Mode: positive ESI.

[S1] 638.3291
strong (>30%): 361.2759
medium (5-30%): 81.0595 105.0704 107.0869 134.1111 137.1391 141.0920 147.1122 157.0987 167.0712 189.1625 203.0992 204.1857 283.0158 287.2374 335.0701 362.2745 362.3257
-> Tentative composition C29H53NO12P+. Likely class: Glycerophospholipids. (p = 0.84). RT 6.4 min.
Fragment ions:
  105.0704 C8H9+
  141.0920 C8H13O2+
  167.0712 C9H11O3+
  283.0158 C15H8O4P+
  287.2374 C20H31O+
  362.3257 C20H44NO4+

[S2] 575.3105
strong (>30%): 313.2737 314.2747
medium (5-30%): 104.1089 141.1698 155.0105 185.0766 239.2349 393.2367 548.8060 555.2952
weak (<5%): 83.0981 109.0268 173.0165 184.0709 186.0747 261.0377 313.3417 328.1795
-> Tentative composition C30H49NaO7P+. Another ion of the same compound would help confirm this. (p = 0.65). RT 6.6 min.
Fragment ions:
  109.0268 C4H6NaO2+
  313.2737 C19H37O3+
  393.2367 C17H39NaO6P+ (C13H10O lost)

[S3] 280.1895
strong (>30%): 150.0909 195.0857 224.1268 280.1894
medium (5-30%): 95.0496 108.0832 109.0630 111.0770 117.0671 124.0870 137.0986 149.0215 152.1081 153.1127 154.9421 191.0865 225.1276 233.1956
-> Tentative composition C16H26NO3+. Much of the strong signal is not assigned to this ion. RT 6.9 min.

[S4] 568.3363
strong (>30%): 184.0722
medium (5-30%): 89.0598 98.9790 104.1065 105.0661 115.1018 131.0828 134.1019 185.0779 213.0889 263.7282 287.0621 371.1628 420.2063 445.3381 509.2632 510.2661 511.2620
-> Tentatively the lipid LPC 22:6 (C30H50NO7P, [M+H]+). (p = 0.58). RT 6.9 min.
Fragment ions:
  104.1065 C5H14NO+
  184.0722 C5H15NO4P+
  213.0889 C7H18O5P+
  371.1628 C18H28O6P+ (C12H23NO lost)
  509.2632 C27H42O7P+ (C3H9N lost)

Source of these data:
Source: Mus musculus
Mass spectrometer: maXis
Study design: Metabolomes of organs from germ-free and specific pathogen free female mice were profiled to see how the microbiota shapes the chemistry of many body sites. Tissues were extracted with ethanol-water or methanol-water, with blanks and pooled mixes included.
Sample metadata: extract: ethanol-water (9:1); method: extraction ethanol-water (9:1); C18 positive ESI; health: healthy; sex: female; genotype: specific pathogen free
Study: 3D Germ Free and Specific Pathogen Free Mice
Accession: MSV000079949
